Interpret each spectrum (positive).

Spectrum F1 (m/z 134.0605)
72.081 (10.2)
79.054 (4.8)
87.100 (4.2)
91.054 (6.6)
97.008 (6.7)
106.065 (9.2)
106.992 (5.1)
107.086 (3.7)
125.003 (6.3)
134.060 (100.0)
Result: Ion formula C8H8NO+; adduct and structure open. Observed at 149 s.

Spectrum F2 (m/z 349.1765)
55.055 (3.8) (C4H7+)
84.081 (3.6) (C5H10N+)
101.060 (3.0) (C5H9O2+)
114.067 (2.6)
227.133 (1.8)
249.124 (28.1) (C13H17N2O3+)
250.128 (3.6)
265.836 (2.0)
290.150 (3.1)
349.176 (100.0) (C18H25N2O5+ precursor)
Result: Tentative composition C18H25N2O5+. A better scan would help confirm this. Observed at 151 s.

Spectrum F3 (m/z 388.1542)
148.051 (28.1) (C7H6N3O+)
148.087 (6.3) (C8H10N3+)
176.082 (100.0) (C9H10N3O+)
177.086 (6.9)
388.154 (52.9) (C19H23ClN5O2+ precursor)
Result: [M+H]+ of C19H22ClN5O2; best candidate, uncertain: 4'-hydroxytrazodone, O=c1n(CCCN2CCN(c3ccc(O)c(Cl)c3)CC2)nc2ccccn12. Likely class: Diazinanes. Observed at 154 s.
Possible structures for C19H22ClN5O2 [M+H]+ (probability): 4'-hydroxytrazodone, O=c1n(CCCN2CCN(c3ccc(O)c(Cl)c3)CC2)nc2ccccn12, p=63%; O=c1n(CCC[N+]2([O-])CCN(c3cccc(Cl)c3)CC2)nc2ccccn12, p=4%; none of these, p=33%

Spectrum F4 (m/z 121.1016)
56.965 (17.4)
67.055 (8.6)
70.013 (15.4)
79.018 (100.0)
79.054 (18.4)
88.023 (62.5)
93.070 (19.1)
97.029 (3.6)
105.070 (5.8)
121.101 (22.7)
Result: Ion formula C9H13+; adduct and structure open. May be an in-source fragment. Some main peaks are unassigned, so the spectrum may be mixed. Observed at 156 s.

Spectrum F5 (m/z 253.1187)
87.044 (23.3) (C4H7O2+)
95.086 (5.4) (C7H11+)
149.071 (18.8) (C8H9N2O+)
165.103 (4.4) (C9H13N2O+ loss of C3H4O3)
207.066 (5.1) (C11H11O4+ loss of CH6N2)
235.061 (11.3)
236.038 (8.6)
239.103 (100.0) (C11H15N2O4+ loss of CH2)
240.107 (7.2)
253.119 (15.4) (C12H17N2O4+ precursor)
Result: C12H17N2O4+; most likely C12H16N2O4 as [M+H]+. No structure assigned. Observed at 156 s.

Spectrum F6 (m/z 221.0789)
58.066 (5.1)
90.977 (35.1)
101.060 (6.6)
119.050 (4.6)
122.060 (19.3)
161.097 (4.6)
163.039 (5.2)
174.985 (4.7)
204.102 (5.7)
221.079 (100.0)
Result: Tentative composition C10H14NaO4+. This spectrum alone may not be enough to confirm it. Observed at 157 s.

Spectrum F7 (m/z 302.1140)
133.065 (13.3) (C9H9O+)
143.118 (18.4)
149.071 (58.8) (C8H9N2O+)
153.079 (100.0) (C8H11NO2+•)
163.039 (38.0) (C9H7O3+)
165.055 (25.9) (C9H9O3+)
165.066 (34.0) (C8H9N2O2+)
180.102 (15.1)
285.112 (11.0) (C15H15N3O3+•)
302.114 (78.1) (C15H16N3O4+ precursor)
Result: C15H16N3O4+; most likely C15H15N3O4 as [M+H]+. No structure assigned. Observed at 158 s.
Possible structures for C15H15N3O4 [M+H]+ (probability): Cc1ncc(CO)c(C=NNc2ccc(C(=O)O)cc2)c1O, p=53%; Cc1ncc(CO)c(C=NN=Cc2ccc(O)c(O)c2)c1O, p=8%; none of these, p=39%

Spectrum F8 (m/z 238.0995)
71.073 (4.5)
72.081 (6.9) (C4H10N+)
89.060 (12.9)
131.073 (6.6) (C9H9N+•)
133.086 (3.7)
139.031 (8.7) (C8H8Cl+ loss of C5H9NO)
166.042 (8.5) (C9H9ClN+ loss of C4H8O)
167.050 (10.7) (C9H10ClN+•)
222.076 (10.5)
238.099 (100.0) (C13H17ClNO+ precursor)
Result: Ion formula C13H17ClNO+; adduct and structure open. Observed at 158 s.
Possible structures for C13H18ClNO2 [M+H-H2O]+ (probability): hydroxybupropion, CC(NC(C)(C)CO)C(=O)c1cccc(Cl)c1, p=30%; Radafaxine, CC1NC(C)(C)COC1(O)c1cccc(Cl)c1, p=18%; CC(NC(C)(C)CO)C(=O)c1ccc(Cl)cc1 (in silico), p=3%; none of these, p=49%

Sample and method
Organism or sample type: Homo sapiens
Mass spectrometer: Q Exactive
Preparation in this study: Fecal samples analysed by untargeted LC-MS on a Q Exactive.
Clinical group: inflammatory bowel disease
Material: feces
Data set: IBD Stool Samples Metabolomics
